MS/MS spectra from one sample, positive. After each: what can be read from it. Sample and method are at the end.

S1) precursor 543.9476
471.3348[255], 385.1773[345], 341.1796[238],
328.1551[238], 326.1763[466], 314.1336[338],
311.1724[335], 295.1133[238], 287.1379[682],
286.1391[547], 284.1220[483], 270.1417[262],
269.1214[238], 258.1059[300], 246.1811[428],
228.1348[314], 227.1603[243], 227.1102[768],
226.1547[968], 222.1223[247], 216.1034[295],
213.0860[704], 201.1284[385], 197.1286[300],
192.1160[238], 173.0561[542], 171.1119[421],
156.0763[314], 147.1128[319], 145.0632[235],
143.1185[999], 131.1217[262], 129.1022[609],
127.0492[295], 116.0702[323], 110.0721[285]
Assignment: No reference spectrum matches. No formula scored well. Low-mass fragments fit 156.0763 C6H10N3O2+, 147.1128 C6H15N2O2+, 143.1185 C7H15N2O+, 116.0702 C5H10NO2+. Eluted at 2.5 min.

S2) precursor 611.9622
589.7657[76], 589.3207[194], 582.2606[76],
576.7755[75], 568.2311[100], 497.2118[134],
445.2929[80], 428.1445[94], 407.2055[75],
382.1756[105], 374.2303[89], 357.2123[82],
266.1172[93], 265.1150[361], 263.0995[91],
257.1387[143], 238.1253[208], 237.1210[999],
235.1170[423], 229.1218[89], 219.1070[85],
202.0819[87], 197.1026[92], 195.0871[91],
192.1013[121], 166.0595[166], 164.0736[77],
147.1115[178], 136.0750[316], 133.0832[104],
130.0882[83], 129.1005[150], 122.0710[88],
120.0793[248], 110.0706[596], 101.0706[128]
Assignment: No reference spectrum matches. No formula scored well. Low-mass fragments fit 122.0710 C6H8N3+, 110.0706 C5H8N3+, 101.0706 C4H9N2O+. Often a marker: 110.0706 (histidine immonium); isomers are possible. Eluted at 2.7 min.

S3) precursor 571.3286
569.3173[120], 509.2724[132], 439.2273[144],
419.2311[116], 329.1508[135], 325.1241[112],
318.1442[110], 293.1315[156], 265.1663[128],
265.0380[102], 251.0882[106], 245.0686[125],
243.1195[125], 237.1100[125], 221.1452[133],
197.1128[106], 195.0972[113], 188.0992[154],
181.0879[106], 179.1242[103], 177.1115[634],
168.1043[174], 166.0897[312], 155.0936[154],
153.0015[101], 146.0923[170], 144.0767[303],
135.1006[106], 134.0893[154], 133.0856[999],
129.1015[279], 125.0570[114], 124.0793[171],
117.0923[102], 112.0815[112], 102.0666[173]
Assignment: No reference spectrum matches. No formula scored well. Low-mass fragments fit 146.0923 C5H12N3O2+, 144.0767 C5H10N3O2+. Eluted at 2.9 min.

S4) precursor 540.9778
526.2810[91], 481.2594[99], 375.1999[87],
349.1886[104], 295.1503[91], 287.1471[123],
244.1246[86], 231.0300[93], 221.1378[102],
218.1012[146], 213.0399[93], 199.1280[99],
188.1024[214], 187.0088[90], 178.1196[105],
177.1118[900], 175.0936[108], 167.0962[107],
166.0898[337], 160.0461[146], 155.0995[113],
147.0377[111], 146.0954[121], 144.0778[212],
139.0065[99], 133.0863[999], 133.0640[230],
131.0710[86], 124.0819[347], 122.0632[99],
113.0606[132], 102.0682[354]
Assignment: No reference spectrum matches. No formula scored well. Low-mass fragments fit 133.0863 C6H13O3+, 131.0710 C6H11O3+, 113.0606 C6H9O2+. Often a marker: 133.0863 (polyethylene glycol unit); isomers are possible. Eluted at 3.0 min.

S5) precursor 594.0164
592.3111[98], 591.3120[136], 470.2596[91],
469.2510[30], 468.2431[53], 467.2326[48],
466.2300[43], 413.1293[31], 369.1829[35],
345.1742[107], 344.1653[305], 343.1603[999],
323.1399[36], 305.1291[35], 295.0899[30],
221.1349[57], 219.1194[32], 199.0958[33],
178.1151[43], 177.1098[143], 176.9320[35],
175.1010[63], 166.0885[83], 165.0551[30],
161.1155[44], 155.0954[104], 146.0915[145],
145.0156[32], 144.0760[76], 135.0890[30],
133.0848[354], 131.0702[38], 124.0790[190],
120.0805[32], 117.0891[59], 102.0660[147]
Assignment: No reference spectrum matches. No formula scored well. Low-mass fragments fit 144.0760 C5H10N3O2+, 102.0660 C3H8N3O+. Eluted at 3.0 min.

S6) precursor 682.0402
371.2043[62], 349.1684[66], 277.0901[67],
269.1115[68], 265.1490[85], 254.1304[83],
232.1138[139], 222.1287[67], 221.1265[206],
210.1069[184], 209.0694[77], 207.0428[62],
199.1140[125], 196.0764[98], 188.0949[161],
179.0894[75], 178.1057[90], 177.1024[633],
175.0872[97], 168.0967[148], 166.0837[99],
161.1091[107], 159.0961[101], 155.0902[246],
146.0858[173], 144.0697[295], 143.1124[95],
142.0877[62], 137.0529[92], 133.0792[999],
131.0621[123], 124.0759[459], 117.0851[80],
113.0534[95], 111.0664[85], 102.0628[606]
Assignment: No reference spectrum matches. No formula scored well. Low-mass fragments fit 124.0759 C7H10NO+, 111.0664 C4H7N4+. Eluted at 3.1 min.

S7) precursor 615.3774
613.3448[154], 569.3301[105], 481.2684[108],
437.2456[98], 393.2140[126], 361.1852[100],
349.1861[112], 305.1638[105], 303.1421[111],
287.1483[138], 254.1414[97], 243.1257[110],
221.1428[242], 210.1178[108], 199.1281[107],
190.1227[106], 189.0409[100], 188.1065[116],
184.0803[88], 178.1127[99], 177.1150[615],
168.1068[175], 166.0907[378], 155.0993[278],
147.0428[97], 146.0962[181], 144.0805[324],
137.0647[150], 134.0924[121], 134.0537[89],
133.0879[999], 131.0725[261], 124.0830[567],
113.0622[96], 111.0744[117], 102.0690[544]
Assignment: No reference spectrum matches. No formula scored well. Low-mass fragments fit 146.0962 C10H12N+, 144.0805 C10H10N+. Eluted at 3.2 min.

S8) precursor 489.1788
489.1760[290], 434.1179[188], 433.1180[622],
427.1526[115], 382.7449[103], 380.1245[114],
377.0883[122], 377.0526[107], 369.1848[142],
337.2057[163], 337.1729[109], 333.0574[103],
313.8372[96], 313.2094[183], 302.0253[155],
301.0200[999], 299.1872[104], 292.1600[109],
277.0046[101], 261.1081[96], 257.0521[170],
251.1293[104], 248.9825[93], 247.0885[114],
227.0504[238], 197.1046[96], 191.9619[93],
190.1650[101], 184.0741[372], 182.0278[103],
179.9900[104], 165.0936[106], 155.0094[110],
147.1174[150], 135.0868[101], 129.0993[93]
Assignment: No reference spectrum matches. No formula scored well. Precursor loses C4H8 to 433.1180. Low-mass fragments fit 147.1174 C11H15+. Eluted at 5.3 min.

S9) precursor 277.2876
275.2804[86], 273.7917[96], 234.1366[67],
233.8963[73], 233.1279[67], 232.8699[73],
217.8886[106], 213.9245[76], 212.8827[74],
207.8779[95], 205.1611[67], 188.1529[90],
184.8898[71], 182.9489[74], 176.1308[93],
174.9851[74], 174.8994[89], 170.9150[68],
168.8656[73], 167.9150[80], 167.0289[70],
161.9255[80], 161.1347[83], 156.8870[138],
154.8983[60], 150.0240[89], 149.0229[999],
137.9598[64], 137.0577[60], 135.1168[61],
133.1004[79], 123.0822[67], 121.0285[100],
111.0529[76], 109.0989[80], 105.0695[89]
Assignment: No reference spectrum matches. No formula scored well. Low-mass fragments fit 135.1168 C10H15+. Eluted at 8.9 min.

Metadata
Organism or sample type: Homo sapiens
Acquired on: maXis
Study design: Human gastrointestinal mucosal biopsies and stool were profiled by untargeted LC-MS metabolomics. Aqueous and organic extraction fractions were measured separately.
Method: organic extract, maXis
Material: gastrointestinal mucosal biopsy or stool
Title: Human dataset
Tags: Human, Gastrointestinal tract
